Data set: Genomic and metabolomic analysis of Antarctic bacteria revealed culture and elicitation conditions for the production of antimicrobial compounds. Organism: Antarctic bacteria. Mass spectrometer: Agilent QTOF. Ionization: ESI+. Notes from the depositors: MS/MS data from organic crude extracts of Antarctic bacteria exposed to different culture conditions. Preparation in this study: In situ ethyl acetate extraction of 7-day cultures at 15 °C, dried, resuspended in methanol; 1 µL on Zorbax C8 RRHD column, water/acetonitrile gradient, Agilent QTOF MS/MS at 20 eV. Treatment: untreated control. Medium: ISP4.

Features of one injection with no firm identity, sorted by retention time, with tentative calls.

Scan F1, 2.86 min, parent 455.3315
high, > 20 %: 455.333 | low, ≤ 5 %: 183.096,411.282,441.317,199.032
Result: Tentative composition C24H48NaO6+. This scan alone may not settle the call.

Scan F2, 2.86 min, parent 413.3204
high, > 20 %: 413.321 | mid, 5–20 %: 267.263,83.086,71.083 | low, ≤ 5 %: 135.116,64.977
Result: Ion formula C24H45O5+; adduct and structure open. This scan alone may not settle the call.

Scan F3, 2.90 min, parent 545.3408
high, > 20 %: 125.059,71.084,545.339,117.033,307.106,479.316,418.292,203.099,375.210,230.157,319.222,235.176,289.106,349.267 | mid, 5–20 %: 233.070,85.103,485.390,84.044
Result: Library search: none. No confident formula. Small ions: 85.103 C6H13+, 71.084 C5H11+.

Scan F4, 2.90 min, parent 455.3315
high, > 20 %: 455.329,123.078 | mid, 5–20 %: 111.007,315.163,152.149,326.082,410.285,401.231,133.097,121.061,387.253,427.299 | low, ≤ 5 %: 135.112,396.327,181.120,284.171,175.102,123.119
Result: Tentative composition C24H48NaO6+. This scan alone may not settle the call. Estimated probability 0.81.
Fragment ions: m/z 455.329 C24H48NaO6+ precursor; m/z 427.299 C22H44NaO6+ loss of C2H4; m/z 181.120 C9H18NaO2+; m/z 123.078 C6H12NaO+; m/z 121.061 C6H10NaO+; m/z 111.007 C5H3O3+

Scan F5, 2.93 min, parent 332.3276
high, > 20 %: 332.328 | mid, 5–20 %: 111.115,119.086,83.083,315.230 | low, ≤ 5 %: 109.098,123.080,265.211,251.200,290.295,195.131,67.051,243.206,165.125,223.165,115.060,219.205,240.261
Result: Tentative composition C23H42N+. This scan alone may not settle the call.

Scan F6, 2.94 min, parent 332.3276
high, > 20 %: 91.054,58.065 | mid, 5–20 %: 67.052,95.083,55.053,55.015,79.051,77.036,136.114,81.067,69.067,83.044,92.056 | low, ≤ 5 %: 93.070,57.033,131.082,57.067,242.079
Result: Likely Benzyl-dimethyl-tetradecylammonium, CCCCCCCCCCCCCC[N+](C)(C)Cc1ccccc1 or a close isomer (C23H42N, [M]+). This scan alone may not settle the call. Estimated probability 0.89.
Candidates for C23H42N [M]+, with the chance of each: Benzyl-dimethyl-tetradecylammonium, CCCCCCCCCCCCCC[N+](C)(C)Cc1ccccc1: 89%; other: 11%
Fragment ions: m/z 93.070 C7H9+; m/z 91.054 C7H7+; m/z 58.065 C3H8N+; m/z 55.053 C4H7+

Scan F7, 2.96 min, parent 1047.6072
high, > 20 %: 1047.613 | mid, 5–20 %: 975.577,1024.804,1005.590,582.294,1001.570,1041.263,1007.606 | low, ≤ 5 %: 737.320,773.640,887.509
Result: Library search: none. No confident formula. Neutral losses: C2H2O to 1005.590, C2H6O to 1001.570.

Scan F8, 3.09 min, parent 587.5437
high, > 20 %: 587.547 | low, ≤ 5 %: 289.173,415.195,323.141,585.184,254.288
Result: Ion formula C36H72N2NaO2+; adduct and structure open. Another ion of the same compound would help confirm this.

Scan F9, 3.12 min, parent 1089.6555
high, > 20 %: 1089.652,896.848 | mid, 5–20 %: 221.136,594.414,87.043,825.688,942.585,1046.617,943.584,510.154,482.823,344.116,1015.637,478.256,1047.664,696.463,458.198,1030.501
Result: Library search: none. No confident formula. Small ions: 87.043 C4H7O2+.

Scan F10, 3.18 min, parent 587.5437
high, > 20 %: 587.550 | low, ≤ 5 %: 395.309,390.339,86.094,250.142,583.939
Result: Ion formula C36H72N2NaO2+; adduct and structure open. Another ion of the same compound would help confirm this.

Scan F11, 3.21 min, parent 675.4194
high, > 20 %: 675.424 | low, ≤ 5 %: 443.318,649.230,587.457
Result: Tentative composition C40H60NaO7+. This scan alone may not settle the call.

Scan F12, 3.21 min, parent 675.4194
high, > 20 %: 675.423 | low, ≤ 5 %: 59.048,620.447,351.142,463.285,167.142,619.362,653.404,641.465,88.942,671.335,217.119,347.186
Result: Ion C40H60NaO7+, likely [M+Na]+ of C40H60O7; structure open. This scan alone may not settle the call. Estimated probability 0.71.
Fragment ions: m/z 675.423 C40H60NaO7+ precursor; m/z 619.362 C36H52NaO7+ loss of C4H8; m/z 463.285 C30H39O4+; m/z 347.186 C20H27O5+; m/z 217.119 C12H18NaO2+; m/z 167.142 C11H19O+; m/z 59.048 C3H7O+

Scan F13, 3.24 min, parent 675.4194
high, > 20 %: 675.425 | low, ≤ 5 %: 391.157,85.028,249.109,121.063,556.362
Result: Ion C40H60NaO7+, likely [M+Na]+ of C40H60O7; structure open. This scan alone may not settle the call. Estimated probability 0.71.
Fragment ions: m/z 675.425 C40H60NaO7+ precursor; m/z 85.028 C4H5O2+

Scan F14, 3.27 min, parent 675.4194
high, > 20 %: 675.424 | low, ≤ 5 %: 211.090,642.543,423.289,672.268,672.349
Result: Tentative composition C40H60NaO7+. This scan alone may not settle the call.

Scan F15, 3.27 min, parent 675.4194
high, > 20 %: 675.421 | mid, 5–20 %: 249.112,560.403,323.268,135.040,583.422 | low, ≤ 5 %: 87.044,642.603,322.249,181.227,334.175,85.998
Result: Tentative composition C40H60NaO7+. This scan alone may not settle the call. Estimated probability 0.76.
Fragment ions: m/z 675.421 C40H60NaO7+ precursor; m/z 249.112 C14H17O4+; m/z 135.040 C6H8NaO2+; m/z 87.044 C4H7O2+

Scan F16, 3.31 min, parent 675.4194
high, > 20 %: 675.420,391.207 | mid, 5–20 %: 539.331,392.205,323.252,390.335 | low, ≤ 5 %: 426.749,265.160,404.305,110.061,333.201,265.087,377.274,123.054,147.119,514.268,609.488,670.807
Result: Tentative composition C40H60NaO7+. This scan alone may not settle the call. Estimated probability 0.74.
Fragment ions: m/z 675.420 C40H60NaO7+ precursor; m/z 333.201 C18H30NaO4+; m/z 323.252 C18H36NaO3+; m/z 265.160 C19H21O+; m/z 265.087 C17H13O3+

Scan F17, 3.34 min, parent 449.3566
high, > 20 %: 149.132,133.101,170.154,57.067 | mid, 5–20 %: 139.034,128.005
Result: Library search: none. No confident formula. Small ions: 149.132 C11H17+, 133.101 C10H13+.

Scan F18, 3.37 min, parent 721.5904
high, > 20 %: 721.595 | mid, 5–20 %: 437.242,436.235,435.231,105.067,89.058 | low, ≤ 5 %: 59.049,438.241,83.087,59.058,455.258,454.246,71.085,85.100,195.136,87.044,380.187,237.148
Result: Tentative composition C51H77O2+. This scan alone may not settle the call.

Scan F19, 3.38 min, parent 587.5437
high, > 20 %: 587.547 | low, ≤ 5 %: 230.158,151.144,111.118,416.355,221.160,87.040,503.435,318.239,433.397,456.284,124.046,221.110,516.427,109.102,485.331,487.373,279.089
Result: Ion formula C36H72N2NaO2+; adduct and structure open. Another ion of the same compound would help confirm this.

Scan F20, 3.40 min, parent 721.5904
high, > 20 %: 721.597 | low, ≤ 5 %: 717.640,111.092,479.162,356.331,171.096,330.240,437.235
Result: Tentative composition C51H77O2+. This scan alone may not settle the call.

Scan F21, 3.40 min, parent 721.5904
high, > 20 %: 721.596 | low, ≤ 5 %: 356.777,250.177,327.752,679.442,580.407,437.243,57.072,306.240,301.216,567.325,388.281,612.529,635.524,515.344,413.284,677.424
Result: Tentative composition C51H77O2+. This scan alone may not settle the call.

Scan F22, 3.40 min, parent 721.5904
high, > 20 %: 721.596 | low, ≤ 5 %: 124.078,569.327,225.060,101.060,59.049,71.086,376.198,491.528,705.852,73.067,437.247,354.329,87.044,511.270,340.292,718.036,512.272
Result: Tentative composition C51H77O2+. This scan alone may not settle the call.

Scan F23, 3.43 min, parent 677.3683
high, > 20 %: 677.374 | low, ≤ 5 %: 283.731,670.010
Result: Tentative composition C41H49N4O5+. This scan alone may not settle the call.

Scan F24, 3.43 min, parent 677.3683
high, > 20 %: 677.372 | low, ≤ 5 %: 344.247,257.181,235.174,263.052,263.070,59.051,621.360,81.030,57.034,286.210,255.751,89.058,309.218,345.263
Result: Tentative composition C41H49N4O5+. This scan alone may not settle the call. Estimated probability 0.72.
Fragment ions: m/z 677.372 C41H49N4O5+ precursor; m/z 286.210 C14H28N3O3+; m/z 263.070 C17H11O3+; m/z 235.174 C9H23N4O3+; m/z 57.034 C3H5O+

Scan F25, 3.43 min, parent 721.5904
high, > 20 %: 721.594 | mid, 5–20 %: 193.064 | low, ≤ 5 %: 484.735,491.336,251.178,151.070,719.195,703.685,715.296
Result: Tentatively CC(=CCCC(C)=CCCC(C)CCCC(C)CCCC(C)=CCC1=C(C)C(=O)c2ccccc2C1=O)CCC=C(C)CCC1C(C)=CCCC1(C)C or a related isomer (C51H76O2, [M+H]+). This scan alone may not settle the call. Estimated probability 0.60.
Candidates for C51H76O2 [M+H]+, with the chance of each: CC(=CCCC(C)=CCCC(C)CCCC(C)CCCC(C)=CCC1=C(C)C(=O)c2ccccc2C1=O)CCC=C(C)CCC1C(C)=CCCC1(C)C: 60%; other: 40%
Fragment ions: m/z 721.594 C51H77O2+ precursor; m/z 251.178 C19H23+; m/z 193.064 C14H9O+
